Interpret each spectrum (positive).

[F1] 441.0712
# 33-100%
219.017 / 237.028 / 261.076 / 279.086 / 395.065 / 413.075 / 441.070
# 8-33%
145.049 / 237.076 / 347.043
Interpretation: Tentative formulas, best first: C16H17N4O9S+, score 0.30; C15H23O11P2+, score 0.28; C21H19ClNaO7+, score 0.11. Neutral losses: CH2O2 to 395.065. It comes off at 3.5 min.

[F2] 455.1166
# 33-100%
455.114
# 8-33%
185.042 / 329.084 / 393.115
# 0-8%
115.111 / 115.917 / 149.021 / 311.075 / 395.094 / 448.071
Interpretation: Likely Licoagroside B, Cc1occc(=O)c1OC1OC(COC(=O)CC(C)(O)CC(=O)O)C(O)C(O)C1O or a close isomer (C18H24O12, [M+Na]+). Likely class: Saccharolipids. A better scan would help confirm this. (p = 0.79). It comes off at 3.5 min.
Candidates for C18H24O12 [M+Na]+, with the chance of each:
  0.79 Licoagroside B, Cc1occc(=O)c1OC1OC(COC(=O)CC(C)(O)CC(=O)O)C(O)C(O)C1O
  0.21 none of these
Peak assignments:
  455.114 = C18H24NaO12+ (precursor)
  395.094 = C16H20NaO10+ (C2H4O2 lost)
  393.115 = C17H22NaO9+ (CH2O3 lost)
  329.084 = C12H18NaO9+
  185.042 = C6H10NaO5+
  149.021 = C6H6NaO3+

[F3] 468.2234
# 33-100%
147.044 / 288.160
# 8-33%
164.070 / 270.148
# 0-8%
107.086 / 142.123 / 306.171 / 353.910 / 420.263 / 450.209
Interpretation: Ion formula probably C23H34NO9+. (p = 0.58). It comes off at 3.6 min.
Peak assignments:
  306.171 = C17H24NO4+
  288.160 = C17H22NO3+
  270.148 = C17H20NO2+
  164.070 = C9H10NO2+
  147.044 = C9H7O2+
  142.123 = C8H16NO+
  107.086 = C8H11+

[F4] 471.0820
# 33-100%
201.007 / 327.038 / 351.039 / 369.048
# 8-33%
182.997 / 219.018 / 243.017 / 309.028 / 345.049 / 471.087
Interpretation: Tentative formulas, best first: C16H23O14S+, score 0.45. Neutral losses: C6H10O5 to 309.028. It comes off at 3.7 min.

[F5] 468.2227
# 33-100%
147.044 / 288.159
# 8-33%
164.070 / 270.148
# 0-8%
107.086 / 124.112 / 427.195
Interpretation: Ion formula probably C23H34NO9+. (p = 0.58). It comes off at 3.7 min.
Peak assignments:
  427.195 = C21H31O9+ (C2H3N lost)
  288.159 = C17H22NO3+
  270.148 = C17H20NO2+
  164.070 = C9H10NO2+
  147.044 = C9H7O2+
  124.112 = C8H14N+
  107.086 = C8H11+

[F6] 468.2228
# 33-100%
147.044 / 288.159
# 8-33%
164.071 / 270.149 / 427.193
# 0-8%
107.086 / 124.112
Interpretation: Ion formula probably C23H34NO9+. (p = 0.58). It comes off at 3.7 min.
Peak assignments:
  288.159 = C17H22NO3+
  270.149 = C17H20NO2+
  164.071 = C9H10NO2+
  147.044 = C9H7O2+
  124.112 = C8H14N+
  107.086 = C8H11+

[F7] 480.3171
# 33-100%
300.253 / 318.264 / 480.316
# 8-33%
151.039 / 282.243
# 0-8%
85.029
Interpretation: Likely formula C23H45NO9 ([M+H]+, ion C23H46NO9+). Likely class: Fatty Acyls. (p = 0.89). It comes off at 3.7 min.
Peak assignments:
  480.316 = C23H46NO9+ (precursor)
  318.264 = C17H36NO4+
  300.253 = C17H34NO3+
  282.243 = C17H32NO2+
  151.039 = C8H7O3+
  85.029 = C4H5O2+

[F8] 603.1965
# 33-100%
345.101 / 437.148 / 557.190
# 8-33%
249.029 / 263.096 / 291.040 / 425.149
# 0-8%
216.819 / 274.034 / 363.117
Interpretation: Tentative formulas, best first: C32H31N2O10+, score 0.57. The first would be C32H30N2O10 as [M+H]+. If C32H31N2O10+: main product ions: 557.190 C31H29N2O8+, 437.148 C27H21N2O4+, 425.149 C26H21N2O4+, 363.117 C29H15+, 345.101 C24H13N2O+, 274.034 C13H8NO6+. Neutral losses: CH2O2 to 557.190. It comes off at 3.7 min.

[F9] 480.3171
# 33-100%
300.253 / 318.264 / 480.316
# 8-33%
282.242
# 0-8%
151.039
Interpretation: Likely formula C23H45NO9 ([M+H]+, ion C23H46NO9+). Likely class: Fatty Acyls. (p = 0.89). It comes off at 3.7 min.
Peak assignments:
  480.316 = C23H46NO9+ (precursor)
  318.264 = C17H36NO4+
  300.253 = C17H34NO3+
  282.242 = C17H32NO2+
  151.039 = C8H7O3+

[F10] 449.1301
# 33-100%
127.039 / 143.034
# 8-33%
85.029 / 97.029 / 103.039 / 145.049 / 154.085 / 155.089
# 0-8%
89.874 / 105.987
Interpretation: Ion formula probably C18H25O13+. (p = 0.74). It comes off at 3.8 min.
Peak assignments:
  145.049 = C6H9O4+
  143.034 = C6H7O4+
  127.039 = C6H7O3+
  103.039 = C4H7O3+
  97.029 = C5H5O2+
  85.029 = C4H5O2+

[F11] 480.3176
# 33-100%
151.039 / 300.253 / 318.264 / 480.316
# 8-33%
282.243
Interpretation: Likely formula C23H45NO9 ([M+H]+, ion C23H46NO9+). Likely class: Fatty Acyls. (p = 0.87). It comes off at 3.8 min.
Peak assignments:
  480.316 = C23H46NO9+ (precursor)
  318.264 = C17H36NO4+
  300.253 = C17H34NO3+
  282.243 = C17H32NO2+
  151.039 = C8H7O3+

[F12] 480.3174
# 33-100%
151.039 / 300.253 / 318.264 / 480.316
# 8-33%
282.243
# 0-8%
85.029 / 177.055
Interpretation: Likely formula C23H45NO9 ([M+H]+, ion C23H46NO9+). Likely class: Fatty Acyls. (p = 0.87). It comes off at 3.8 min.
Peak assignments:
  480.316 = C23H46NO9+ (precursor)
  318.264 = C17H36NO4+
  300.253 = C17H34NO3+
  282.243 = C17H32NO2+
  177.055 = C10H9O3+
  151.039 = C8H7O3+
  85.029 = C4H5O2+

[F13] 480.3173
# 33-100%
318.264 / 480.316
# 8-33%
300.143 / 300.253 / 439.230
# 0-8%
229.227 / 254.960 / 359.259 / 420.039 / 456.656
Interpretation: Likely formula C23H45NO9 ([M+H]+, ion C23H46NO9+). A better scan would help confirm this. (p = 0.82). It comes off at 3.9 min.
Peak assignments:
  480.316 = C23H46NO9+ (precursor)
  318.264 = C17H36NO4+
  300.253 = C17H34NO3+

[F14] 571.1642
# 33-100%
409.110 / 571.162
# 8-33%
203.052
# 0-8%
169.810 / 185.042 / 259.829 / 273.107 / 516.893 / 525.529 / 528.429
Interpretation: Likely Sibiricose A6, COc1cc(C=CC(=O)OC2C(O)C(CO)OC2(CO)OC2OC(CO)C(O)C(O)C2O)cc(OC)c1O or a close isomer (C23H32O15, [M+Na]+). (p = 0.78). It comes off at 3.9 min.
Peak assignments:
  571.162 = C23H32NaO15+ (precursor)
  409.110 = C17H22NaO10+
  203.052 = C6H12NaO6+
  185.042 = C6H10NaO5+

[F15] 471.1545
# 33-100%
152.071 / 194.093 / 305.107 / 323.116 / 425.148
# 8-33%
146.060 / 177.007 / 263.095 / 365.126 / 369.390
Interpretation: Tentative formulas, best first: C19H27N4O8S+, score 0.15. Small ions: 152.071 C8H10NO2+. It comes off at 3.9 min.

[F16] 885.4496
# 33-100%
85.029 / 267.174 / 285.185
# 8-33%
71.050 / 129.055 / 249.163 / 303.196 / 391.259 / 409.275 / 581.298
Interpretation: Ion formula probably C44H69O18+. Likely class: Steroids and steroid derivatives. (p = 0.79). It comes off at 4.0 min.
Peak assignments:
  581.298 = C30H45O11+
  409.275 = C27H37O3+
  303.196 = C19H27O3+
  285.185 = C19H25O2+
  267.174 = C19H23O+
  249.163 = C19H21+
  129.055 = C6H9O3+
  85.029 = C4H5O2+
  71.050 = C4H7O+

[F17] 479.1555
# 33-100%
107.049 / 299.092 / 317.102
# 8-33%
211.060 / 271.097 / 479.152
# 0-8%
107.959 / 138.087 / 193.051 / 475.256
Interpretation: Likely formula C23H26O11 ([M+H]+, ion C23H27O11+). (p = 0.71). It comes off at 4.0 min.
Peak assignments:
  479.152 = C23H27O11+ (precursor)
  317.102 = C17H17O6+
  299.092 = C17H15O5+
  271.097 = C16H15O4+
  211.060 = C10H11O5+
  107.049 = C7H7O+

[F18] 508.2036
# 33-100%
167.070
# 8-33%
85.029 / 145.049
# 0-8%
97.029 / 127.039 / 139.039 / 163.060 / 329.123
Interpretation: Tentatively Tectoruside, COc1cc(C(C)=O)ccc1OC1OC(COC2OC(CO)C(O)C(O)C2O)C(O)C(O)C1O or a related isomer (C21H30O13, [M+NH4]+). (p = 0.50). It comes off at 4.1 min.
Candidates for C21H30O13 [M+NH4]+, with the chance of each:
  0.13 Tectoruside, COc1cc(C(C)=O)ccc1OC1OC(COC2OC(CO)C(O)C(O)C2O)C(O)C(O)C1O
  0.04 COc1cc(CO)cc(OC)c1OC1OC(COC(=O)CC(C)(O)CC(=O)O)C(O)C(O)C1O (in silico)
  0.83 none of these
Peak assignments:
  329.123 = C15H21O8+
  167.070 = C9H11O3+
  163.060 = C6H11O5+
  145.049 = C6H9O4+
  139.039 = C7H7O3+
  127.039 = C6H7O3+
  97.029 = C5H5O2+
  85.029 = C4H5O2+

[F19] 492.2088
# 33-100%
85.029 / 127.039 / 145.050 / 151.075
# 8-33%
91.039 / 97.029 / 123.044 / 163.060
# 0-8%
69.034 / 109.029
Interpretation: Likely C=CCc1ccc(OC2OC(COC3OC(CO)C(O)C(O)C3O)C(O)C(O)C2O)c(O)c1 or a close isomer (C21H30O12, [M+NH4]+). Likely class: Organooxygen compounds. (p = 0.82). It comes off at 4.1 min.
Peak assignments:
  163.060 = C6H11O5+
  151.075 = C9H11O2+
  145.050 = C6H9O4+
  127.039 = C6H7O3+
  123.044 = C7H7O2+
  109.029 = C6H5O2+
  97.029 = C5H5O2+
  91.039 = C3H7O3+
  85.029 = C4H5O2+
  69.034 = C4H5O+

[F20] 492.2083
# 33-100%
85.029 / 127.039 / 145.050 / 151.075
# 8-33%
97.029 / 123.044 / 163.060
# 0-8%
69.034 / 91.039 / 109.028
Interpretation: Likely C=CCc1ccc(OC2OC(COC3OC(CO)C(O)C(O)C3O)C(O)C(O)C2O)c(O)c1 or a close isomer (C21H30O12, [M+NH4]+). Likely class: Organooxygen compounds. (p = 0.82). It comes off at 4.1 min.
Peak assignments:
  163.060 = C6H11O5+
  151.075 = C9H11O2+
  145.050 = C6H9O4+
  127.039 = C6H7O3+
  123.044 = C7H7O2+
  109.028 = C6H5O2+
  97.029 = C5H5O2+
  91.039 = C3H7O3+
  85.029 = C4H5O2+
  69.034 = C4H5O+

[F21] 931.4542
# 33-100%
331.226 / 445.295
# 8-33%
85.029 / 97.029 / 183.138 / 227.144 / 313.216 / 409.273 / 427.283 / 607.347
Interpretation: Likely formula C45H70O20 ([M+H]+, ion C45H71O20+). Likely class: Steroids and steroid derivatives. (p = 0.81). It comes off at 4.1 min.
Peak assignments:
  607.347 = C33H51O10+
  445.295 = C27H41O5+
  427.283 = C27H39O4+
  409.273 = C27H37O3+
  331.226 = C21H31O3+
  313.216 = C21H29O2+
  227.144 = C16H19O+
  183.138 = C11H19O2+
  97.029 = C5H5O2+
  85.029 = C4H5O2+

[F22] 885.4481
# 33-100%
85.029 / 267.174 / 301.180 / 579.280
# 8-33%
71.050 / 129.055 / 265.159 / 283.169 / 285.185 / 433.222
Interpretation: Likely formula C44H68O18 ([M+H]+, ion C44H69O18+). Likely class: Steroids and steroid derivatives. (p = 0.73). It comes off at 4.2 min.
Peak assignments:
  579.280 = C30H43O11+
  433.222 = C24H33O7+
  301.180 = C19H25O3+
  285.185 = C19H25O2+
  283.169 = C19H23O2+
  267.174 = C19H23O+
  265.159 = C19H21O+
  129.055 = C6H9O3+
  85.029 = C4H5O2+
  71.050 = C4H7O+

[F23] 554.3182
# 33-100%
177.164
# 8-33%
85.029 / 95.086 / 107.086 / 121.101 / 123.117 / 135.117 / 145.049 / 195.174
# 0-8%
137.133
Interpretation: Tentatively CC1=C(CCC(C)OC2OC(CO)C(O)C(O)C2O)C(C)(C)CC(OC2OC(CO)C(O)C(O)C2O)C1 or a related isomer (C25H44O12, [M+NH4]+). (p = 0.50). It comes off at 4.2 min.
Peak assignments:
  195.174 = C13H23O+
  177.164 = C13H21+
  145.049 = C6H9O4+
  137.133 = C10H17+
  135.117 = C10H15+
  123.117 = C9H15+
  121.101 = C9H13+
  107.086 = C8H11+
  95.086 = C7H11+
  85.029 = C4H5O2+

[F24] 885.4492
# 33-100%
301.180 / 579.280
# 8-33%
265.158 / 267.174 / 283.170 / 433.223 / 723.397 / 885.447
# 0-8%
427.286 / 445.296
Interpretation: Likely formula C44H68O18 ([M+H]+, ion C44H69O18+). Likely class: Steroids and steroid derivatives. (p = 0.74). It comes off at 4.2 min.
Peak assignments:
  885.447 = C44H69O18+ (precursor)
  723.397 = C38H59O13+
  579.280 = C30H43O11+
  445.296 = C27H41O5+
  433.223 = C24H33O7+
  427.286 = C27H39O4+
  301.180 = C19H25O3+
  283.170 = C19H23O2+
  267.174 = C19H23O+
  265.158 = C19H21O+

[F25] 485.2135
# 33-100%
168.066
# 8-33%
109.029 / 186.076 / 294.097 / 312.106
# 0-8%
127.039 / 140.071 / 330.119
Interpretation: Ion formula probably C25H34NaO8+. Another ion of the same compound would help confirm this. Much of the strong signal is not assigned to this ion. It comes off at 4.2 min.

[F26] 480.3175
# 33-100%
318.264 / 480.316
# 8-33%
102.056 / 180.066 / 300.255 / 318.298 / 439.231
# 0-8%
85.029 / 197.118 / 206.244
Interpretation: Likely formula C23H45NO9 ([M+H]+, ion C23H46NO9+). Likely class: Fatty Acyls. (p = 0.85). It comes off at 4.3 min.
Peak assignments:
  480.316 = C23H46NO9+ (precursor)
  318.264 = C17H36NO4+
  300.255 = C17H34NO3+
  197.118 = C11H17O3+
  180.066 = C9H10NO3+
  102.056 = C4H8NO2+
  85.029 = C4H5O2+

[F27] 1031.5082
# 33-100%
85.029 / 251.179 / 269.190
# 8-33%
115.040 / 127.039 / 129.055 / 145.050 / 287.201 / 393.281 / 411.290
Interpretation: Tentatively Ruscoside, C=C(CCC1(O)OC2CC3C4CC=C5CC(OC6OCC(O)C(O)C6OC6OC(C)C(O)C(OC7OC(CO)C(O)C(O)C7O)C6O)CC(O)C5(C)C4CCC3(C)C2C1C)COC1OC(CO)C(O)C(O)C1O or a related isomer (C50H80O23, [M+H-H2O]+). (p = 0.51). It comes off at 4.3 min.
Peak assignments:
  411.290 = C27H39O3+
  393.281 = C27H37O2+
  287.201 = C19H27O2+
  269.190 = C19H25O+
  251.179 = C19H23+
  145.050 = C6H9O4+
  129.055 = C6H9O3+
  127.039 = C6H7O3+
  115.040 = C5H7O3+
  85.029 = C4H5O2+

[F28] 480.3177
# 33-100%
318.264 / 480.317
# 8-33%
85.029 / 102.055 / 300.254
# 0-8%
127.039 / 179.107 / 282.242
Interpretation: Likely formula C23H45NO9 ([M+H]+, ion C23H46NO9+). Likely class: Fatty Acyls. (p = 0.87). It comes off at 4.3 min.
Peak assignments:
  480.317 = C23H46NO9+ (precursor)
  318.264 = C17H36NO4+
  300.254 = C17H34NO3+
  282.242 = C17H32NO2+
  179.107 = C11H15O2+
  127.039 = C6H7O3+
  102.055 = C4H8NO2+
  85.029 = C4H5O2+

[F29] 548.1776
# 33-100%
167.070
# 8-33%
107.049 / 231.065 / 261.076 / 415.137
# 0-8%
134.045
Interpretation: Tentative formulas, best first: C26H30NO12+, score 0.55. If C26H30NO12+: fragment formulas: 415.137 C22H23O8+, 261.076 C14H13O5+, 231.065 C13H11O4+, 167.070 C9H11O3+, 107.049 C7H7O+. It comes off at 4.3 min.

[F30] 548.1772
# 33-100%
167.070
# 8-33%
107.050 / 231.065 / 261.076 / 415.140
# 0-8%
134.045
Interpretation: Tentative formulas, best first: C26H30NO12+, score 0.81. If C26H30NO12+: fragments: 415.140 C22H23O8+, 261.076 C14H13O5+, 231.065 C13H11O4+, 167.070 C9H11O3+, 107.050 C7H7O+. It comes off at 4.4 min.

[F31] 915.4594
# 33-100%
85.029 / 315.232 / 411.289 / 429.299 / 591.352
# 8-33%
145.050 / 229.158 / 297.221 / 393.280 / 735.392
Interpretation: Likely formula C45H70O19 ([M+H]+, ion C45H71O19+). Likely class: Steroids and steroid derivatives. (p = 0.83). It comes off at 4.4 min.
Peak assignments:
  735.392 = C39H59O13+
  591.352 = C33H51O9+
  429.299 = C27H41O4+
  411.289 = C27H39O3+
  393.280 = C27H37O2+
  315.232 = C21H31O2+
  297.221 = C21H29O+
  229.158 = C16H21O+
  145.050 = C6H9O4+
  85.029 = C4H5O2+

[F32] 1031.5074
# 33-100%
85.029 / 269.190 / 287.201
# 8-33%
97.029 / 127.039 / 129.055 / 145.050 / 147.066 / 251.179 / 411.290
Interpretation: Tentatively Ruscoside, C=C(CCC1(O)OC2CC3C4CC=C5CC(OC6OCC(O)C(O)C6OC6OC(C)C(O)C(OC7OC(CO)C(O)C(O)C7O)C6O)CC(O)C5(C)C4CCC3(C)C2C1C)COC1OC(CO)C(O)C(O)C1O or a related isomer (C50H80O23, [M+H-H2O]+). Likely class: Steroids and steroid derivatives. (p = 0.51). It comes off at 4.4 min.
Peak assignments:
  411.290 = C27H39O3+
  287.201 = C19H27O2+
  269.190 = C19H25O+
  251.179 = C19H23+
  147.066 = C6H11O4+
  145.050 = C6H9O4+
  129.055 = C6H9O3+
  127.039 = C6H7O3+
  97.029 = C5H5O2+
  85.029 = C4H5O2+

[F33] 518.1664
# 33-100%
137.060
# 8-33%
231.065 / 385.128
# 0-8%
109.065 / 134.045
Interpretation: Ion formula probably C25H28NO11+. A better scan would help confirm this. (p = 0.73). It comes off at 4.4 min.
Peak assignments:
  385.128 = C21H21O7+
  231.065 = C13H11O4+
  137.060 = C8H9O2+
  134.045 = C4H8NO4+
  109.065 = C7H9O+

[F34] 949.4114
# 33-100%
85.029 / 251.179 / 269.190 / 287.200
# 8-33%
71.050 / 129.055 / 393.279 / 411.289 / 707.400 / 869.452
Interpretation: Ion formula probably C44H69O20S+. (p = 0.68). It comes off at 4.4 min.
Peak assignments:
  869.452 = C44H69O17+ (SO3 lost)
  411.289 = C27H39O3+
  393.279 = C27H37O2+
  287.200 = C19H27O2+
  269.190 = C19H25O+
  251.179 = C19H23+
  129.055 = C6H9O3+
  85.029 = C4H5O2+
  71.050 = C4H7O+

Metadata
Sample origin: Sansevieria cylindrica
Mass spectrometer: Orbitrap Fusion
Study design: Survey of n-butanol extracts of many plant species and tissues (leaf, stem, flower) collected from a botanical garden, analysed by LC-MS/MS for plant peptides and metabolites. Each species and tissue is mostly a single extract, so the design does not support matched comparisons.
Setting: botanical garden, adult live plants
Material: leaf
Title: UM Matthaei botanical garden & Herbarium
